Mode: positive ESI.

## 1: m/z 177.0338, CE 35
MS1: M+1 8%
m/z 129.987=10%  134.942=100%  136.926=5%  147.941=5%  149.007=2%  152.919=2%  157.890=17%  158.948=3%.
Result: Reads as inorganic or metal-containing ion. A better scan would help confirm this. Confidence 0.78. Observed at 28 s.

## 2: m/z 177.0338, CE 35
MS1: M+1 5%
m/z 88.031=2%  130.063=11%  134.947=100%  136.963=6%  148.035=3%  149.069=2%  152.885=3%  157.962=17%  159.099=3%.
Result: Reads as inorganic or metal-containing ion. Confidence 0.80. Observed at 26 s.

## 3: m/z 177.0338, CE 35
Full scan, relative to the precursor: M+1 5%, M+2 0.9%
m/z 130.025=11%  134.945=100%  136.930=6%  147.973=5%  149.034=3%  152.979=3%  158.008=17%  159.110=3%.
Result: Reads as inorganic or metal-containing ion. A better scan would help confirm this. Confidence 0.78. Observed at 24 s.

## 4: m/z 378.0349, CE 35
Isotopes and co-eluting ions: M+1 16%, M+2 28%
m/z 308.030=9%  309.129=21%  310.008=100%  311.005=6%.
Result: Reads as inorganic or metal-containing ion. A better scan would help confirm this. Confidence 0.78. Observed at 37 s.

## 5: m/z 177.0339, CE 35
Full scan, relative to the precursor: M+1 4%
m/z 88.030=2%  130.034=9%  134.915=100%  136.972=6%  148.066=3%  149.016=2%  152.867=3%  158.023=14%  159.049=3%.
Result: Reads as inorganic or metal-containing ion. A better scan would help confirm this. Confidence 0.78. Observed at 32 s.

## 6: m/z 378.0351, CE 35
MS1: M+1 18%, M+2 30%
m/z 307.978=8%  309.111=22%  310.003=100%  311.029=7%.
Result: Reads as inorganic or metal-containing ion. A better scan would help confirm this. Confidence 0.78. Observed at 8 s.

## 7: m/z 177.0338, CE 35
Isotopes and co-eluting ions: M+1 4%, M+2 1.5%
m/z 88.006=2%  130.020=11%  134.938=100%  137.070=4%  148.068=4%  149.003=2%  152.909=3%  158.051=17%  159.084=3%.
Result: Reads as inorganic or metal-containing ion. Confidence 0.80. Observed at 16 s.

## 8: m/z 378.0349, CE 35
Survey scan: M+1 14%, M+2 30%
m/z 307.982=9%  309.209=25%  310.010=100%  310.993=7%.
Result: Reads as inorganic or metal-containing ion. A better scan would help confirm this. Confidence 0.78. Observed at 6 s.

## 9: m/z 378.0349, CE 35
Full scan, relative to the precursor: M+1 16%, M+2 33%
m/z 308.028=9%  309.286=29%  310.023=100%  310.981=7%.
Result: Reads as inorganic or metal-containing ion. A better scan would help confirm this. Confidence 0.78. Observed at 16 s.

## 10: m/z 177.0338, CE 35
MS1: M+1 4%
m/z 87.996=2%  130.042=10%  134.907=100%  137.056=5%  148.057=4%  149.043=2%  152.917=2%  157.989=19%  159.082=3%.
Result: Reads as inorganic or metal-containing ion. A better scan would help confirm this. Confidence 0.78. Observed at 15 s.

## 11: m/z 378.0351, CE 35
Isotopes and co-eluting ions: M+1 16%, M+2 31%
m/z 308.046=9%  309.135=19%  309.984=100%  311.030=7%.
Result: Reads as inorganic or metal-containing ion. A better scan would help confirm this. Confidence 0.78. Observed at 4 s.

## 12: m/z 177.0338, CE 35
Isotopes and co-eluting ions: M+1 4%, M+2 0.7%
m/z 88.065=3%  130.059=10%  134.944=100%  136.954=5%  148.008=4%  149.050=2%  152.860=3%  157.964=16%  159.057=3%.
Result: Reads as inorganic or metal-containing ion. Confidence 0.80. Observed at 18 s.

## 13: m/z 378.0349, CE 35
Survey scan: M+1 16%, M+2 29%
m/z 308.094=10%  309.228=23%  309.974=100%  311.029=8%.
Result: Reads as inorganic or metal-containing ion. A better scan would help confirm this. Confidence 0.78. Observed at 33 s.

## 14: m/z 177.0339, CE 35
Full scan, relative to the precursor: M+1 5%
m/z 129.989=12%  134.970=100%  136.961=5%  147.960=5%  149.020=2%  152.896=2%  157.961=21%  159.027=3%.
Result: Reads as inorganic or metal-containing ion. A better scan would help confirm this. Confidence 0.78. Observed at 9 s.

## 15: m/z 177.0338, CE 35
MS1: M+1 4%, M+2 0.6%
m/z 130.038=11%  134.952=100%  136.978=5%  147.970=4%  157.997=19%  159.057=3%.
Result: Reads as inorganic or metal-containing ion. A better scan would help confirm this. Confidence 0.78. Observed at 1 s.

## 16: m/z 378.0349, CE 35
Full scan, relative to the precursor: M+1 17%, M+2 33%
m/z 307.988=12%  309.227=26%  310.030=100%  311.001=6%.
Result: Reads as inorganic or metal-containing ion. A better scan would help confirm this. Confidence 0.78. Observed at 24 s.

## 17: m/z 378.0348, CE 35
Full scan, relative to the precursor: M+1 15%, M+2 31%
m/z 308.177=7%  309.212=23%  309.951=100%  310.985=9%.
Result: Reads as inorganic or metal-containing ion. Confidence 0.80. Observed at 12 s.

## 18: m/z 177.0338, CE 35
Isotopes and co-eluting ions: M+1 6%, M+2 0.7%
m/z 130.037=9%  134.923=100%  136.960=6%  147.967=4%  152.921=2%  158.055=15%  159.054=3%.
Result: Reads as inorganic or metal-containing ion. A better scan would help confirm this. Confidence 0.78. Observed at 36 s.

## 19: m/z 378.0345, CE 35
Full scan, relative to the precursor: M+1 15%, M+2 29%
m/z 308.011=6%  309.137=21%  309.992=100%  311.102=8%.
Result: Reads as inorganic or metal-containing ion. A better scan would help confirm this. Confidence 0.78. Observed at 20 s.

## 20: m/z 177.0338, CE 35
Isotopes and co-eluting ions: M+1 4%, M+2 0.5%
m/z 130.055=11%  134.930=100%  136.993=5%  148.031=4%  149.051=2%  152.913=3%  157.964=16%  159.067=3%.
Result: Reads as inorganic or metal-containing ion. A better scan would help confirm this. Confidence 0.78. Observed at 7 s.

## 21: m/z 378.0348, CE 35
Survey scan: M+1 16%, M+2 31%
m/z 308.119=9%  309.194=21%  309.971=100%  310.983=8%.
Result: Reads as inorganic or metal-containing ion. A better scan would help confirm this. Confidence 0.78. Observed at 35 s.

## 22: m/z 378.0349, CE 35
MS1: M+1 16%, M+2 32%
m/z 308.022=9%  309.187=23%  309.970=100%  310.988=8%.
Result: Reads as inorganic or metal-containing ion. Confidence 0.80. Observed at 22 s.

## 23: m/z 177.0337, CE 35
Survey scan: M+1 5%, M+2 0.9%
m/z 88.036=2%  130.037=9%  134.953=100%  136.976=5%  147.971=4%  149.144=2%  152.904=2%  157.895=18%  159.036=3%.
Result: Reads as inorganic or metal-containing ion. A better scan would help confirm this. Confidence 0.78. Observed at 20 s.

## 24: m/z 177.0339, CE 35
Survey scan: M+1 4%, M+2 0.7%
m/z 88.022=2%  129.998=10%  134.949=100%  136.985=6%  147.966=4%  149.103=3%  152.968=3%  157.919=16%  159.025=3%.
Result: Reads as inorganic or metal-containing ion. A better scan would help confirm this. Confidence 0.78. Observed at 34 s.

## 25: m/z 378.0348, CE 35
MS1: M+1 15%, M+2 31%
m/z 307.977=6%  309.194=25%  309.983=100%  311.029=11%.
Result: Reads as inorganic or metal-containing ion. A better scan would help confirm this. Confidence 0.78. Observed at 29 s.

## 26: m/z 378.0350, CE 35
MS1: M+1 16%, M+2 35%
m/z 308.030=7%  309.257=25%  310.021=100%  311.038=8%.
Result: Reads as inorganic or metal-containing ion. A better scan would help confirm this. Confidence 0.78. Observed at 31 s.

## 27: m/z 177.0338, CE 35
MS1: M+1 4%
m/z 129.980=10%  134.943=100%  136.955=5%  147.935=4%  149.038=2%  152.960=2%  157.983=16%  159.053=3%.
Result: Reads as inorganic or metal-containing ion. A better scan would help confirm this. Confidence 0.78. Observed at 13 s.

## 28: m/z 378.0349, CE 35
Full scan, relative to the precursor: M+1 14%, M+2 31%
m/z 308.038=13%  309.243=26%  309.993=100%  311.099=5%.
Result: Reads as inorganic or metal-containing ion. A better scan would help confirm this. Confidence 0.78. Observed at 26 s.

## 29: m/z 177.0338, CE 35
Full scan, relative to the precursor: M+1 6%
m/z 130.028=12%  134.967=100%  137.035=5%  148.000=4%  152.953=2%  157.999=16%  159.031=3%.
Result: Reads as inorganic or metal-containing ion. A better scan would help confirm this. Confidence 0.78. Observed at 3 s.

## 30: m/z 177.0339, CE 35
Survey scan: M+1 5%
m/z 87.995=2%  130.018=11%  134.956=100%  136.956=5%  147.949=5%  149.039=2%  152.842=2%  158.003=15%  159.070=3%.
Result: Reads as inorganic or metal-containing ion. A better scan would help confirm this. Confidence 0.78. Observed at 11 s.

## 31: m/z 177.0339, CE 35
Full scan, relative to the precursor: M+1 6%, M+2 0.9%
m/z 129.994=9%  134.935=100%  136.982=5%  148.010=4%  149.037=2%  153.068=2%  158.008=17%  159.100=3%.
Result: Reads as inorganic or metal-containing ion. A better scan would help confirm this. Confidence 0.78. Observed at 5 s.

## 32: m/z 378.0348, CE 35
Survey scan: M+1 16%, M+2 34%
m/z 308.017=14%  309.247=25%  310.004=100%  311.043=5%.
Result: Reads as inorganic or metal-containing ion. A better scan would help confirm this. Confidence 0.78. Observed at 18 s.

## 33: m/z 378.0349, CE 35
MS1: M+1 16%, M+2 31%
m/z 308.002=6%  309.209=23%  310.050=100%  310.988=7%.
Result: Reads as inorganic or metal-containing ion. A better scan would help confirm this. Confidence 0.78. Observed at 14 s.

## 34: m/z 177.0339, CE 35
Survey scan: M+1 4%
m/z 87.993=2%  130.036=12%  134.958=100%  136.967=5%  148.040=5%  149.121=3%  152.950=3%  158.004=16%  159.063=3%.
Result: Reads as inorganic or metal-containing ion. A better scan would help confirm this. Confidence 0.78. Observed at 22 s.

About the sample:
Listed for the study as a whole: Jatropha curcas, blank sample
MS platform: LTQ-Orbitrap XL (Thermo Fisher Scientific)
This injection: dev stage: stage 3; tissue: fruit; organism: Jatropha curcas
Dataset: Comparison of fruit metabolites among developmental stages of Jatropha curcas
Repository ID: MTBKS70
